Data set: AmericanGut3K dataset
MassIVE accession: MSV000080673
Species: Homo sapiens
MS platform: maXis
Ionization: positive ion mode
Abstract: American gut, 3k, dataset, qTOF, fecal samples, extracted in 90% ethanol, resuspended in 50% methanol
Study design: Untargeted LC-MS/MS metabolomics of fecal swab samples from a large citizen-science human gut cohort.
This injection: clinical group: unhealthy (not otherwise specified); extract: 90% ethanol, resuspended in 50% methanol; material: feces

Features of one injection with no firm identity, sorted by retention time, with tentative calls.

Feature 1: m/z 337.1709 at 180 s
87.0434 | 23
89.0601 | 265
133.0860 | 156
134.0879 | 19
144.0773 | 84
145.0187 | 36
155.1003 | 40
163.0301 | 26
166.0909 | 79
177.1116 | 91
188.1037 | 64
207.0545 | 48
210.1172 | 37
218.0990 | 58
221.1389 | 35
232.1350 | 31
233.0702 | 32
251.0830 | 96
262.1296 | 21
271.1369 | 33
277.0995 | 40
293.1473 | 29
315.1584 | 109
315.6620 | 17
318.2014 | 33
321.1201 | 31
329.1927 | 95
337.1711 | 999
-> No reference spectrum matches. No formula scored well. Small ions: 89.0601 C4H9O2+, 87.0434 C4H7O2+. Possible markers: 89.0601 (polyethylene glycol unit).

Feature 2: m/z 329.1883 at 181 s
89.0603 | 921
90.0634 | 97
102.0710 | 93
117.0936 | 53
131.0692 | 70 C6H11O3+
133.0865 | 999
134.0902 | 97
144.0777 | 527
145.0821 | 113
166.0902 | 604
173.0782 | 96
177.1159 | 360
178.1156 | 62
184.0875 | 115 C13H12O+•
185.0328 | 40
188.0989 | 40
193.0645 | 65
199.1255 | 58
200.1300 | 47
210.1170 | 89
217.1003 | 58 C17H13+
218.0382 | 58
221.1404 | 138
283.1786 | 75 C18H23N2O+ (CH2O2 lost)
317.0388 | 47
327.1792 | 44
329.1835 | 122
-> Ion formula probably C19H25N2O3+. This scan alone may not settle the call.

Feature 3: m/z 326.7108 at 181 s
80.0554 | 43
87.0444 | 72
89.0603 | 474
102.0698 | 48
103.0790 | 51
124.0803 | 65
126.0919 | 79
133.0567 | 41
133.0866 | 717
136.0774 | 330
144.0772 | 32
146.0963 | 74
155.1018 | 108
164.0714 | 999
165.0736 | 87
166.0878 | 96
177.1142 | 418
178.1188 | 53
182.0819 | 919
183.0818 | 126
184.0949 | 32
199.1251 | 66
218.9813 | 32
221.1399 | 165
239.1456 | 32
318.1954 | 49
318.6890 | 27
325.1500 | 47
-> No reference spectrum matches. No formula scored well. Small ions: 126.0919 C7H12NO+, 89.0603 C4H9O2+, 87.0444 C4H7O2+. Possible markers: 89.0603 (polyethylene glycol unit).

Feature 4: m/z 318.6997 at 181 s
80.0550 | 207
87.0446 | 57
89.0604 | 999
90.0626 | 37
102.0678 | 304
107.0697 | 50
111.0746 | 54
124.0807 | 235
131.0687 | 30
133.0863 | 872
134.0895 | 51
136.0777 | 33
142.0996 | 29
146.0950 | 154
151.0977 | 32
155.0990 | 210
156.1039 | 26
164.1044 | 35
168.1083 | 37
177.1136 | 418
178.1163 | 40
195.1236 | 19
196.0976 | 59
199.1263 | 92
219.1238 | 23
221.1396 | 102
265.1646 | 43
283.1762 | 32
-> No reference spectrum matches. No formula scored well. Small ions: 89.0604 C4H9O2+, 87.0446 C4H7O2+. Possible markers: 89.0604 (polyethylene glycol unit).

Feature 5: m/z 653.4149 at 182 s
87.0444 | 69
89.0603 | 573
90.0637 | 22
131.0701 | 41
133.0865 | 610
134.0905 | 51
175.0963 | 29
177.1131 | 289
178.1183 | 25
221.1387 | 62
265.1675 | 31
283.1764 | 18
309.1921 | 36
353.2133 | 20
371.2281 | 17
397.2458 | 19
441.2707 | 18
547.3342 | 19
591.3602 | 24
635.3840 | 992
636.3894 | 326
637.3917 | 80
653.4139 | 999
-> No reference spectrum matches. No formula scored well. Small ions: 89.0603 C4H9O2+, 87.0444 C4H7O2+. Possible markers: 89.0603 (polyethylene glycol unit).

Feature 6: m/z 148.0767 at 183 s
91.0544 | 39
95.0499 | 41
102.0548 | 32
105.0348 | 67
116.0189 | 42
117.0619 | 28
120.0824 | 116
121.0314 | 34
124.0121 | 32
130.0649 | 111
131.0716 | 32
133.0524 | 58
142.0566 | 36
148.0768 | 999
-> Ion formula probably C9H10NO+. This scan alone may not settle the call.

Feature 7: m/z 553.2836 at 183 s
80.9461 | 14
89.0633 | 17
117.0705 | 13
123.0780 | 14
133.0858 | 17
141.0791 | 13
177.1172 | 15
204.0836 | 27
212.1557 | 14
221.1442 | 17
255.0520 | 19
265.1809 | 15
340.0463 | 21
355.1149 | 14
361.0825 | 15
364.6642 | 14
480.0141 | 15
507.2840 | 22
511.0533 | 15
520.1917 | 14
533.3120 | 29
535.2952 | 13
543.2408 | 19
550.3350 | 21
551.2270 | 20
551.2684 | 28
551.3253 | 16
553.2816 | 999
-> Ion formula C23H46NaO13+; adduct and structure open. This ion alone may not settle the call.

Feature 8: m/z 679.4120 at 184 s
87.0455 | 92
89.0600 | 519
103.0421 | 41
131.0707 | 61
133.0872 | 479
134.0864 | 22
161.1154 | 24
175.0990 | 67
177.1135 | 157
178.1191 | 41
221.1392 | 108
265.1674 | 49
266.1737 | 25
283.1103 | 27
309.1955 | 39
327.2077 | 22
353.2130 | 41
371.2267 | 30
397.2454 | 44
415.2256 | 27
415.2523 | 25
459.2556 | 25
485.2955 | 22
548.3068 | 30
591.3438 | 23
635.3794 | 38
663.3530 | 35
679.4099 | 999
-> Ion formula probably C30H63O16+. This scan alone may not settle the call.

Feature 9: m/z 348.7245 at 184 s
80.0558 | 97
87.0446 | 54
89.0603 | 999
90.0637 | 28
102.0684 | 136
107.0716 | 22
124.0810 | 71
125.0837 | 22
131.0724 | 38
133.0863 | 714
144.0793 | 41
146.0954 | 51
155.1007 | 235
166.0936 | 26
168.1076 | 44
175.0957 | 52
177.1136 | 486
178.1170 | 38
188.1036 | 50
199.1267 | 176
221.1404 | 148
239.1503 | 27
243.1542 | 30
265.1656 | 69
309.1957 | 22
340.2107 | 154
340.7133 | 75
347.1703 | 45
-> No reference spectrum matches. No formula scored well. Small ions: 146.0954 C10H12N+, 89.0603 C4H9O2+, 87.0446 C4H7O2+. Possible markers: 89.0603 (polyethylene glycol unit).

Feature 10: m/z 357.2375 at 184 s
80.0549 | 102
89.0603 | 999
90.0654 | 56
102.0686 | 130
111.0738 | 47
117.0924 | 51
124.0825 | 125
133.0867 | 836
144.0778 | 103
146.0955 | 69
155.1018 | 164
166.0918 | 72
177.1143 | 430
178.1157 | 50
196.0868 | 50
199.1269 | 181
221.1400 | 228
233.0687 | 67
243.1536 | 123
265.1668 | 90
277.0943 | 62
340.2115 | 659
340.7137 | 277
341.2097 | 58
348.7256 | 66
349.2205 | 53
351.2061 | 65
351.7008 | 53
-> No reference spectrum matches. No formula scored well. Mass differences fit NH3 to 340.2115. Small ions: 146.0955 C10H12N+, 89.0603 C4H9O2+. Possible markers: 89.0603 (polyethylene glycol unit).

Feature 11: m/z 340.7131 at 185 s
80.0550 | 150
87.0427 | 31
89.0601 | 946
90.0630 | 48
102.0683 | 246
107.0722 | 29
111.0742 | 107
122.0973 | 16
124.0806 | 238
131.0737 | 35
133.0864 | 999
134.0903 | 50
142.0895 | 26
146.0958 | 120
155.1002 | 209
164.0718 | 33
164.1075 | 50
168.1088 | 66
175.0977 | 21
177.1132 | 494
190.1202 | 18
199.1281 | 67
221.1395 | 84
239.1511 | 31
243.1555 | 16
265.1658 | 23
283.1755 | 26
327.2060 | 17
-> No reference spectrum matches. No formula scored well. Small ions: 89.0601 C4H9O2+. Possible markers: 89.0601 (polyethylene glycol unit).

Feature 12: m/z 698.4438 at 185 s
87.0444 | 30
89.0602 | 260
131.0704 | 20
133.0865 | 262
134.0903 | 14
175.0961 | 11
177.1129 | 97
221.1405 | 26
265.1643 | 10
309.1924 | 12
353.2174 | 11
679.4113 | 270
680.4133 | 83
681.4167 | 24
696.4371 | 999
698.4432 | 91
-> [M+NH4]+ of C30H62O16; best candidate, uncertain: HO-PEG15-OH, OCCOCCOCCOCCOCCOCCOCCOCCOCCOCCOCCOCCOCCOCCOCCO. What was isolated is the M+2 isotope of that ion.

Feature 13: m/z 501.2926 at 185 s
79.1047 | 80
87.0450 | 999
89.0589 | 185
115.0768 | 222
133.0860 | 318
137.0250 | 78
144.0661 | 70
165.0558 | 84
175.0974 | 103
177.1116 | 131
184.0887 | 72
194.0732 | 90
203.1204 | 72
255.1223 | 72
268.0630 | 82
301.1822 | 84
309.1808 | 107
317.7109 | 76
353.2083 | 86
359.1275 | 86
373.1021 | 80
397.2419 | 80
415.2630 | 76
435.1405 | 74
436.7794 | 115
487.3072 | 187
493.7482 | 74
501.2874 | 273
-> Ion formula probably C22H45O12+. This scan alone may not settle the call.

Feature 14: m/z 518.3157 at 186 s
87.0445 | 999 C4H7O2+
89.0608 | 280
90.0618 | 38
131.0705 | 54 C6H11O3+
133.0866 | 141
134.0922 | 55
175.1008 | 51
177.1126 | 132 C8H17O4+
215.0847 | 35
219.1213 | 156 C10H19O5+
220.1176 | 37
221.1374 | 80 C10H21O5+
222.1440 | 51
245.0777 | 46
257.0604 | 36
270.0533 | 36
283.0622 | 35
305.6953 | 52
309.1252 | 35
320.1001 | 39
343.1049 | 36
499.2459 | 35
501.2951 | 487
501.9198 | 40
502.2931 | 272
503.2852 | 38
516.2944 | 37
518.3148 | 665 precursor
-> Ion formula probably C22H48NO12+. This scan alone may not settle the call.

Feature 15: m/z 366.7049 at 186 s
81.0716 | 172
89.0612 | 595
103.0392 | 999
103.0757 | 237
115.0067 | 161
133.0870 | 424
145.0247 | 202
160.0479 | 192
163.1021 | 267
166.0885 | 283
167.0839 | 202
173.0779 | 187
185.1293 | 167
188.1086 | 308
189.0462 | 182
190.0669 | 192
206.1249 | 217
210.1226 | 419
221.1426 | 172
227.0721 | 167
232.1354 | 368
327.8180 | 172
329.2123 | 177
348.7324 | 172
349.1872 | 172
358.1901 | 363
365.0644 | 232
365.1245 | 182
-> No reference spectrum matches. No formula scored well. Small ions: 103.0757 C5H11O2+, 103.0392 C4H7O3+.
